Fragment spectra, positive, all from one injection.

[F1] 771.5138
97.1032 5 C7H13+
195.0038 100 C3H9NaO6P+
577.5206 16
578.5352 8
599.5173 5
603.5432 10 C39H71O4+
771.5211 14 precursor
ID: Ion C40H77NaO10P+, likely [M+Na]+ of C40H77O10P; structure open. Likely class: Glycerophospholipids. Confidence 0.86. RT 318 s.

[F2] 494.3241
216.0621 5
322.3129 14 C21H40NO+
353.3067 100 C22H41O3+
354.3093 27
ID: Probably LPE 19:1, C24H48NO7P, as [M+H]+. Confidence 0.81. RT 324 s.

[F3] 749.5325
71.0880 3
81.0707 3
95.0880 4
97.1030 4
109.1021 7 C8H13+
121.1033 2
123.1164 3
125.1344 2
135.1166 2
239.2377 6 C16H31O+
247.2396 2
265.2543 8 C18H33O+
313.2778 4
314.2735 2
339.2878 4
575.5072 4 C37H67O4+
577.5192 100
578.5226 35
579.5271 9
ID: Ion formula probably C40H78O10P+. RT 345 s.

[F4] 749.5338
81.0707 4
83.0868 3
95.0869 7 C7H11+
97.1019 3
109.1012 8 C8H13+
111.1190 2
121.1000 2
123.1186 3
135.1171 2
239.2355 10
247.2434 3
265.2534 10 C18H33O+
266.2574 3
313.2750 7 C19H37O3+
339.2880 6
563.5049 3
575.5043 6
576.5115 3
577.5192 100
578.5222 50
579.5277 9
ID: Ion formula probably C40H78O10P+. RT 349 s.

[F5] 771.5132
195.0043 100 C3H9NaO6P+
196.0110 3
197.0086 3
265.2507 2
577.5208 19
578.5303 7
599.4990 4
603.5353 7
771.5153 17 precursor
ID: Ion C40H77NaO10P+, likely [M+Na]+ of C40H77O10P; structure open. Confidence 0.89. RT 358 s.

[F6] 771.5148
195.0036 100 C3H9NaO6P+
196.0081 5
239.2355 2
265.2521 3
387.1986 2
407.2468 2
515.2848 3
577.5204 14
578.5214 7
599.5034 8
600.5032 4
603.5358 9
771.5169 14 precursor
ID: Ion C40H77NaO10P+, likely [M+Na]+ of C40H77O10P; structure open. Likely class: Glycerophospholipids. Confidence 0.88. RT 360 s.

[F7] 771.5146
176.9919 3
195.0038 100 C3H9NaO6P+
196.0062 3
577.5200 17
578.5263 5
579.5176 2
599.5033 6
600.5046 3
603.5350 6
771.5151 11 precursor
ID: Ion C40H77NaO10P+, likely [M+Na]+ of C40H77O10P; structure open. Likely class: Glycerophospholipids. Confidence 0.89. RT 361 s.

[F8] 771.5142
195.0038 100 C3H9NaO6P+
196.0110 3
265.2531 3
515.2726 3
577.5201 18
578.5234 5
579.5260 2
599.5026 5
600.5023 4
601.5069 2
603.5342 10
771.5151 16 precursor
ID: Ion C40H77NaO10P+, likely [M+Na]+ of C40H77O10P; structure open. Likely class: Glycerophospholipids. Confidence 0.88. RT 368 s.

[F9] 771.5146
195.0036 100 C3H9NaO6P+
196.0101 2
265.2545 3
577.5181 17
578.5225 7
579.5249 2
599.5073 7
600.5065 4
603.5343 5
771.5150 20 precursor
ID: Ion C40H77NaO10P+, likely [M+Na]+ of C40H77O10P; structure open. Likely class: Glycerophospholipids. Confidence 0.89. RT 369 s.

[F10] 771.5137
109.1024 2
176.9923 3
195.0036 100 C3H9NaO6P+
196.0069 4
577.5187 18
578.5198 6
599.4987 4
600.5032 4
603.5372 8
771.5159 15 precursor
ID: Ion C40H77NaO10P+, likely [M+Na]+ of C40H77O10P; structure open. Likely class: Glycerophospholipids. Confidence 0.89. RT 372 s.

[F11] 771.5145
95.0864 2
109.1023 3
195.0039 100 C3H9NaO6P+
196.0083 5
265.2511 3
577.5178 19
578.5225 6
599.4988 4
600.5087 2
603.5314 8
771.5129 18 precursor
ID: Ion C40H77NaO10P+, likely [M+Na]+ of C40H77O10P; structure open. Likely class: Glycerophospholipids. Confidence 0.89. RT 374 s.

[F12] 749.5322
81.0716 3
83.0873 3
95.0881 3
121.1018 3
123.1190 3
137.1313 3
149.1326 2
151.1483 3
195.0016 3
239.2379 6 C16H31O+
247.2455 3
265.2553 6 C18H33O+
313.2744 5 C19H37O3+
339.2907 10 C21H39O3+
563.5010 3
575.4943 3
576.5026 2
577.5190 100
578.5226 43
579.5233 11
ID: Ion formula probably C40H78O10P+. RT 394 s.

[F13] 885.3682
91.0548 6 C7H7+
119.0865 65 C9H11+
120.0911 7
337.0173 4
377.0569 6
455.1049 10
495.1317 7 C30H25O3P2+
571.1625 13
611.2057 5
649.2094 18
650.2205 12
689.2369 27
690.2462 15
729.2832 5
730.2747 4
767.2891 58
768.2935 29
769.3001 8
807.3184 35
808.3242 22
809.3190 5 C50H51O6P2+ loss of C3H8O2
885.3660 100 precursor
ID: Tentatively CC(C)(c1ccccc1)c1ccc(OP2(=O)OCC3(CO2)COP(=O)(Oc2ccc(C(C)(C)c4ccccc4)cc2C(C)(C)c2ccccc2)OC3)c(C(C)(C)c2ccccc2)c1 (C53H58O8P2, [M+H]+). Confidence 0.53. RT 404 s.
Candidates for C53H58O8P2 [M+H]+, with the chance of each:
  CC(C)(c1ccccc1)c1ccc(OP2(=O)OCC3(CO2)COP(=O)(Oc2ccc(C(C)(C)c4ccccc4)cc2C(C)(C)c2ccccc2)OC3)c(C(C)(C)c2ccccc2)c1 (0.53)
  other (0.47)

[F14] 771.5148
195.0039 100 C3H9NaO6P+
196.0082 4
577.5204 17
578.5196 7
579.5262 2
599.5038 4
600.5044 3
603.5373 5
771.5128 17 precursor
ID: Ion C40H77NaO10P+, likely [M+Na]+ of C40H77O10P; structure open. Confidence 0.89. RT 404 s.

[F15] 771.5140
195.0039 100 C3H9NaO6P+
196.0061 3
577.5179 15
578.5212 7
599.5027 5
600.4996 3
603.5368 3
769.5444 2
771.5151 15 precursor
ID: Ion C40H77NaO10P+, likely [M+Na]+ of C40H77O10P; structure open. Likely class: Glycerophospholipids. Confidence 0.89. RT 405 s.

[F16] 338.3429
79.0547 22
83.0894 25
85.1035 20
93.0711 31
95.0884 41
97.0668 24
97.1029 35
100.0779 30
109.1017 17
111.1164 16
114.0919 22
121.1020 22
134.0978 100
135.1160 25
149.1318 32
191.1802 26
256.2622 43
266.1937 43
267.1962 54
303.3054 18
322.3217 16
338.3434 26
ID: Composition C22H44NO+; not identified further. This scan alone may not settle the call. RT 407 s.

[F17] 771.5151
176.9917 3
195.0038 100 C3H9NaO6P+
196.0074 4
577.5215 15
578.5223 4
599.5004 6
603.5396 3
769.5419 4
771.5179 15 precursor
ID: Ion C40H77NaO10P+, likely [M+Na]+ of C40H77O10P; structure open. Confidence 0.89. RT 407 s.

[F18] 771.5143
195.0036 100 C3H9NaO6P+
196.0080 4
265.2527 2
515.2652 3
577.5199 17
578.5244 5
579.5274 3
599.5038 4
600.5069 3
603.5348 6
769.5435 3
771.5135 19 precursor
ID: Ion C40H77NaO10P+, likely [M+Na]+ of C40H77O10P; structure open. Likely class: Glycerophospholipids. Confidence 0.89. RT 409 s.

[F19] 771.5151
176.9937 3
195.0037 100 C3H9NaO6P+
196.0076 3
577.5193 17
578.5233 7
599.4967 6
600.5136 3
603.5375 3
771.5136 15 precursor
ID: Ion C40H77NaO10P+, likely [M+Na]+ of C40H77O10P; structure open. Confidence 0.89. RT 441 s.

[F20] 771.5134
195.0039 100 C3H9NaO6P+
196.0077 3
577.5160 17
578.5227 8
599.5001 6
600.5059 2
603.5333 3
771.5180 19 precursor
ID: Ion C40H77NaO10P+, likely [M+Na]+ of C40H77O10P; structure open. Likely class: Glycerophospholipids. Confidence 0.89. RT 443 s.

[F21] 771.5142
195.0036 100 C3H9NaO6P+
196.0056 4
239.2400 2
355.0732 3
515.2739 2
577.5189 16
578.5184 6
579.5242 2
599.5045 7
600.5059 3
603.5377 3
771.5154 17 precursor
ID: Ion C40H77NaO10P+, likely [M+Na]+ of C40H77O10P; structure open. Likely class: Glycerophospholipids. Confidence 0.89. RT 446 s.

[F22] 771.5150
195.0036 100 C3H9NaO6P+
196.0073 4
577.5181 13
578.5237 7
579.5287 3
599.5012 4
600.5017 3
769.4996 2
771.5126 18 precursor
ID: Ion C40H77NaO10P+, likely [M+Na]+ of C40H77O10P; structure open. Likely class: Glycerophospholipids. Confidence 0.89. RT 448 s.

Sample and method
Organism or sample type: Escherichia coli
Acquired on: impact HD
Study design: An Akkermansia muciniphila biosynthetic gene cluster cloned in a vector (pCap05) was expressed in E. coli BL21. Extracts of BL21 cultures carrying the vector are compared with other cultures, the native Akkermansia, and media blanks to find the cluster's products.
Extract: methanol-water (4:1)
Genotype: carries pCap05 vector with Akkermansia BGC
Strain: BL21
Dataset: Akkermansia muciniphila BGC cloned vector
